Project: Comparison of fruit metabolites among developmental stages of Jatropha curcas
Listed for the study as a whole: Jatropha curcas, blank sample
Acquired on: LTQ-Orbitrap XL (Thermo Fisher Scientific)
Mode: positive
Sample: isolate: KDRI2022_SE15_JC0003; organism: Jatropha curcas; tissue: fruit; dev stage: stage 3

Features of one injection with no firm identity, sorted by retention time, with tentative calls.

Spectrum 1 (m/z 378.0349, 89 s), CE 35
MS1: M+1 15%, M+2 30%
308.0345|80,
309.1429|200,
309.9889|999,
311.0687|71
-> Reads as inorganic or metal-containing ion. A better scan would help confirm this. Confidence 0.78.

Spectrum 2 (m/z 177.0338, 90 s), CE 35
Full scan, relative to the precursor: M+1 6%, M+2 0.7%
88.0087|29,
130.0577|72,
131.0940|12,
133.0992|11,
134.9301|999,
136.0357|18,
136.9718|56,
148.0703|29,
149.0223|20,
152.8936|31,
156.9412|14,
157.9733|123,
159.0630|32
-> Reads as inorganic or metal-containing ion. A better scan would help confirm this. Confidence 0.78.

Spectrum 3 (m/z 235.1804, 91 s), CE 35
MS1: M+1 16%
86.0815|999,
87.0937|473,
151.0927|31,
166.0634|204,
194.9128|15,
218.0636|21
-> Ion formula probably C14H23N2O+. A better scan would help confirm this. Much of the strong signal is not assigned to this ion.

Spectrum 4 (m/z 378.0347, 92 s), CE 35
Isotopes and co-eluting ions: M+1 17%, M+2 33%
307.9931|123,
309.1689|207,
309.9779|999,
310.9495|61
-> Reads as inorganic or metal-containing ion. Confidence 0.80.

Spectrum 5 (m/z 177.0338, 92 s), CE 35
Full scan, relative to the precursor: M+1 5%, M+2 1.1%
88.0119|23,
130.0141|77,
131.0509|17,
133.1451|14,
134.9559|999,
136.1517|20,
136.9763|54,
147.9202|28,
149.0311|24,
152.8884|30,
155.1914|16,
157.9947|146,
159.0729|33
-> Reads as inorganic or metal-containing ion. A better scan would help confirm this. Confidence 0.78.

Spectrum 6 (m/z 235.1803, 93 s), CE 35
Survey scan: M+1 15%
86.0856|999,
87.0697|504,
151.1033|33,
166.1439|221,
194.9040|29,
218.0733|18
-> Ion formula probably C14H23N2O+. A better scan would help confirm this. Much of the strong signal is not assigned to this ion.

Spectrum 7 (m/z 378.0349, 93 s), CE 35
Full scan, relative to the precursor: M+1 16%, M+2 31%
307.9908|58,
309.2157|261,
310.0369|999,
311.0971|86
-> Reads as inorganic or metal-containing ion. A better scan would help confirm this. Confidence 0.78.

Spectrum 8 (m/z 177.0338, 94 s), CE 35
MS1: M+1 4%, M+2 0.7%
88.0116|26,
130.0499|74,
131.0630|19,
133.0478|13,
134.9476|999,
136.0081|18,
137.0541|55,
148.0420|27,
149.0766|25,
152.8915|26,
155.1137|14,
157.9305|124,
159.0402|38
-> Reads as inorganic or metal-containing ion. A better scan would help confirm this. Confidence 0.78.

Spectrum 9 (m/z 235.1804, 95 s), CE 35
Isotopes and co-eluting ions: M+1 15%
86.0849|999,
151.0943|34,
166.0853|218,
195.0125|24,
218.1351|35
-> Ion formula probably C14H23N2O+. A better scan would help confirm this. Confidence 0.86.

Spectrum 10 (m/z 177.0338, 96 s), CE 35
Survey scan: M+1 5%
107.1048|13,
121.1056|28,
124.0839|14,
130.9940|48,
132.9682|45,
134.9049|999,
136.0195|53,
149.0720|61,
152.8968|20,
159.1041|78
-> Reads as inorganic or metal-containing ion. A better scan would help confirm this. Confidence 0.78.

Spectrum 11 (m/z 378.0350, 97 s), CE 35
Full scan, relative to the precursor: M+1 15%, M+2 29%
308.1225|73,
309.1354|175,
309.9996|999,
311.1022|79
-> Reads as inorganic or metal-containing ion. A better scan would help confirm this. Confidence 0.78.

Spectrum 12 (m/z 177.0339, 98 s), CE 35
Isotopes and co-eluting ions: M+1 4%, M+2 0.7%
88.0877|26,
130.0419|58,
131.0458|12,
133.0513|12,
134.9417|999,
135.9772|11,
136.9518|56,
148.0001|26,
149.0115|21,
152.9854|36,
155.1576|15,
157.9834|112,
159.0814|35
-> Reads as inorganic or metal-containing ion. A better scan would help confirm this. Confidence 0.78.

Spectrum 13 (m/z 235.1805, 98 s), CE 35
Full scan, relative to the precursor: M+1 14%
86.0586|999 C4H8NO+ loss of C10H15N,
87.0784|516,
151.1141|23,
166.0896|186,
191.8797|11,
195.0388|14,
218.0401|21
-> Ion formula probably C14H23N2O+. A better scan would help confirm this. Confidence 0.86.

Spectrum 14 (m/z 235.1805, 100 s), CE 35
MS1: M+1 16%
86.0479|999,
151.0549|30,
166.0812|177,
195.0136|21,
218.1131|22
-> Ion formula probably C14H23N2O+. A better scan would help confirm this. Confidence 0.86.

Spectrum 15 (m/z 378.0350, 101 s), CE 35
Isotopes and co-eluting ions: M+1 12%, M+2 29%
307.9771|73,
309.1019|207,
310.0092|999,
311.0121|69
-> Reads as inorganic or metal-containing ion. A better scan would help confirm this. Confidence 0.78.

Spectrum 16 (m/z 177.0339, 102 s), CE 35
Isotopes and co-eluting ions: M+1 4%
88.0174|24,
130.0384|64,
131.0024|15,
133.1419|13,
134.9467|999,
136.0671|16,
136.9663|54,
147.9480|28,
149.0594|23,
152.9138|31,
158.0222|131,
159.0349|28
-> Reads as inorganic or metal-containing ion. A better scan would help confirm this. Confidence 0.78.

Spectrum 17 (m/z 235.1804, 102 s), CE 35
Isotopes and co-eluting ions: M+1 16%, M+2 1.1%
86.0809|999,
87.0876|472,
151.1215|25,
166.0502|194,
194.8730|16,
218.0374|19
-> Ion formula probably C14H23N2O+. A better scan would help confirm this. Much of the strong signal is not assigned to this ion.

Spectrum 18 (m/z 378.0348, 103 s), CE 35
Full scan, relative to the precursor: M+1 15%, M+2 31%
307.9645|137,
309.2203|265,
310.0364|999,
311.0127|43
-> Reads as inorganic or metal-containing ion. A better scan would help confirm this. Confidence 0.78.

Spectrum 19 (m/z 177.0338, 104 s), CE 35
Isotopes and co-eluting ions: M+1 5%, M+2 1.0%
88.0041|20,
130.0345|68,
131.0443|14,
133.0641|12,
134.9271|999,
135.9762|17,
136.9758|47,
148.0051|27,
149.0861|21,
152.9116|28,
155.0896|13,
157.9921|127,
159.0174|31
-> Reads as inorganic or metal-containing ion. A better scan would help confirm this. Confidence 0.78.
